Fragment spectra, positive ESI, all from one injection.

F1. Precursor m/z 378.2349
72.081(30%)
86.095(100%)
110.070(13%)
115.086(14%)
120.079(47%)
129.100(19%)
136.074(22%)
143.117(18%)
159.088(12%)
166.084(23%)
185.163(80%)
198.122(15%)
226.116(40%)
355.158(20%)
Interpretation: Tentatively Val-Ile-Phe, CCC(C)C(NC(=O)C(N)C(C)C)C(=O)NC(Cc1ccccc1)C(=O)O or a related isomer (C20H31N3O4, [M+H]+). Likely class: Polypeptides. This scan alone may not settle the call. (p = 0.51). Observed at 209 s.
Candidates for C20H31N3O4 [M+H]+, with the chance of each: Val-Leu-Phe, CC(C)CC(NC(=O)C(N)C(C)C)C(=O)NC(Cc1ccccc1)C(=O)O: 0.15; Val-Ile-Phe, CCC(C)C(NC(=O)C(N)C(C)C)C(=O)NC(Cc1ccccc1)C(=O)O: 0.06; something else: 0.79
Peak assignments: 72.081 C4H10N+; 86.095 C5H12N+; 110.070 C5H8N3+; 115.086 C5H11N2O+; 136.074 C8H10NO+; 143.117 C7H15N2O+; 185.163 C10H21N2O+; 198.122 C9H16N3O2+; 226.116 C10H16N3O3+

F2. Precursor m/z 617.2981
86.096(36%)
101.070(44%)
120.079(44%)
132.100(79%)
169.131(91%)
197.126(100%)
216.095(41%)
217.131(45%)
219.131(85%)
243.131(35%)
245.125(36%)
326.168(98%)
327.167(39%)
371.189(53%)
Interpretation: Small ions: 101.070 C4H9N2O+, 86.096 C5H12N+. Often a marker: 86.096 (leucine or isoleucine immonium); isomers are possible. Observed at 210 s.

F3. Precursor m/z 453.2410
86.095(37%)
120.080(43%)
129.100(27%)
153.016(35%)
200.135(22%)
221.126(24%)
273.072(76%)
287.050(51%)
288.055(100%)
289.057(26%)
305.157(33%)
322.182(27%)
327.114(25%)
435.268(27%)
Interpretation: Small ions: 86.095 C5H12N+. Often a marker: 86.095 (leucine or isoleucine immonium); isomers are possible. Observed at 213 s.

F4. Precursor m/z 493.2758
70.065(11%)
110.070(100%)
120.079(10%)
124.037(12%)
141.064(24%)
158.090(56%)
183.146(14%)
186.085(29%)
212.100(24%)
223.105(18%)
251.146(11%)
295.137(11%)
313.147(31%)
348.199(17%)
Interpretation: Small ions: 70.065 C4H8N+. Observed at 213 s.

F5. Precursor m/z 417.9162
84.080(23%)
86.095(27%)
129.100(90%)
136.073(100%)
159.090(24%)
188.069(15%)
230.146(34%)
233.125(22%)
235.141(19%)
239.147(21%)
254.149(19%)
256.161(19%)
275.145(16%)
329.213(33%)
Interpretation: Small ions: 86.095 C5H12N+, 84.080 C5H10N+. Often a marker: 86.095 (leucine or isoleucine immonium), 84.080 (lysine or pipecolate immonium); isomers are possible. Observed at 213 s.

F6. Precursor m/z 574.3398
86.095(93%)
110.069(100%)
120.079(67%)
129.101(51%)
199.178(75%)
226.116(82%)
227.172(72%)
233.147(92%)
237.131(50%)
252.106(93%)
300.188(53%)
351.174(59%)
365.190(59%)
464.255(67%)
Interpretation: Small ions: 86.095 C5H12N+. Often a marker: 86.095 (leucine or isoleucine immonium); isomers are possible. Observed at 214 s.

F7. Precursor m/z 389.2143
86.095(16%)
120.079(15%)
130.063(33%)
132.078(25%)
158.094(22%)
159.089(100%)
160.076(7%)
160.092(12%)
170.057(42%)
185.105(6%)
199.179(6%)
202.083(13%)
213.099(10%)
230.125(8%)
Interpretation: C20H29N4O4+; most likely C20H28N4O4 as [M+H]+. No structure assigned. This scan alone may not settle the call. (p = 0.72). Observed at 214 s.
Candidates for C20H28N4O4 [M+H]+, with the chance of each: CC(C)CC(NC(=O)C(C)NC(=O)C(N)Cc1c[nH]c2ccccc12)C(=O)O: 0.11; CCC(C)C(NC(=O)C(C)NC(=O)C(N)Cc1c[nH]c2ccccc12)C(=O)O: 0.05; something else: 0.84
Peak assignments: 86.095 C5H12N+; 130.063 C9H8N+; 160.076 C10H10NO+; 185.105 C12H13N2+; 199.179 C11H23N2O+

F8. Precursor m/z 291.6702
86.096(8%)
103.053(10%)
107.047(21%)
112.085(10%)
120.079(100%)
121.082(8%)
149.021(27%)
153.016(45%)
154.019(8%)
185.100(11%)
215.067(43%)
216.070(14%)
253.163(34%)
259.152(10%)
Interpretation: Small ions: 86.096 C5H12N+. Observed at 214 s.

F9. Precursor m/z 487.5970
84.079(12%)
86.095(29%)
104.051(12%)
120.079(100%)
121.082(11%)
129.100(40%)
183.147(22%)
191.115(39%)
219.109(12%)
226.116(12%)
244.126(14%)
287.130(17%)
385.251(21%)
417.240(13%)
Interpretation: Small ions: 86.095 C5H12N+, 84.079 C5H10N+. Often a marker: 86.095 (leucine or isoleucine immonium); isomers are possible. Observed at 215 s.

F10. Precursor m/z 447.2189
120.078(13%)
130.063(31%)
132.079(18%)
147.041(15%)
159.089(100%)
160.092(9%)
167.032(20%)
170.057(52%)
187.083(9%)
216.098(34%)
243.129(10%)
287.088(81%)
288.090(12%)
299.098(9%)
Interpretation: C22H31N4O6+; most likely C22H30N4O6 as [M+H]+. No structure assigned. (p = 0.96). Observed at 215 s.
Candidates for C22H30N4O6 [M+H]+, with the chance of each: CC(C)CC(NC(=O)C(CCC(=O)O)NC(=O)C(N)Cc1c[nH]c2ccccc12)C(=O)O: 0.13; CCC(C)C(NC(=O)C(CCC(=O)O)NC(=O)C(N)Cc1c[nH]c2ccccc12)C(=O)O: 0.07; something else: 0.80
Peak assignments: 132.079 C9H10N+; 243.129 C6H19N4O6+; 287.088 C16H15O5+

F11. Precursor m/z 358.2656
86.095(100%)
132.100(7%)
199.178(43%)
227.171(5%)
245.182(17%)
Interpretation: C18H36N3O4+; most likely C18H35N3O4 as [M+H]+. No structure assigned. (p = 0.98). Observed at 216 s.
Candidates for C18H35N3O4 [M+H]+, with the chance of each: Leu-leu-leu, CC(C)CC(N)C(=O)NC(CC(C)C)C(=O)NC(CC(C)C)C(=O)O: 0.15; Ile-Ile-Ile, CCC(C)C(N)C(=O)NC(C(=O)NC(C(=O)O)C(C)CC)C(C)CC: 0.04; something else: 0.81
Peak assignments: 86.095 C5H12N+; 132.100 C6H14NO2+; 199.178 C11H23N2O+

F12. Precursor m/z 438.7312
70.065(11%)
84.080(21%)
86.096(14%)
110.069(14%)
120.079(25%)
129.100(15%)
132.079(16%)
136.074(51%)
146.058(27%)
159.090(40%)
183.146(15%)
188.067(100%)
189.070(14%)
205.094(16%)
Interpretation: Small ions: 86.096 C5H12N+, 84.080 C5H10N+, 70.065 C4H8N+. Often a marker: 84.080 (lysine or pipecolate immonium); isomers are possible. Observed at 216 s.

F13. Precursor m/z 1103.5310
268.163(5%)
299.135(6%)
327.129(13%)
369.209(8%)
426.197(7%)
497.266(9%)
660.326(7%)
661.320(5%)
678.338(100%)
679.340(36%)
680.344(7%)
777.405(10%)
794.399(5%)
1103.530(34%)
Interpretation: Tentative composition C54H75N10O15+. (p = 0.66). Observed at 217 s.

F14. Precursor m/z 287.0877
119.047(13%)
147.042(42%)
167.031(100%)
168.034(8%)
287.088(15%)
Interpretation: Unknown. Observed at 218 s.

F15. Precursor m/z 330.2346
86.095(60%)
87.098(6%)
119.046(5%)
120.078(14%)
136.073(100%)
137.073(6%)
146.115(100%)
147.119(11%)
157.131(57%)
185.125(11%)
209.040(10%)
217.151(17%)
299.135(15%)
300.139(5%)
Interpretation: C16H32N3O4+; most likely C16H31N3O4 as [M+H]+. No structure assigned. This scan alone may not settle the call. (p = 0.80). Observed at 219 s.
Peak assignments: 86.095 C5H12N+; 119.046 C3H7N2O3+; 157.131 C8H17N2O+

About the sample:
Species: Mus musculus
MS platform: impact
Run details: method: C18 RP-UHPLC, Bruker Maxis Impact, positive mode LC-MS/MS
Tags: GNPS, Metabolomics, mus musculus
MassIVE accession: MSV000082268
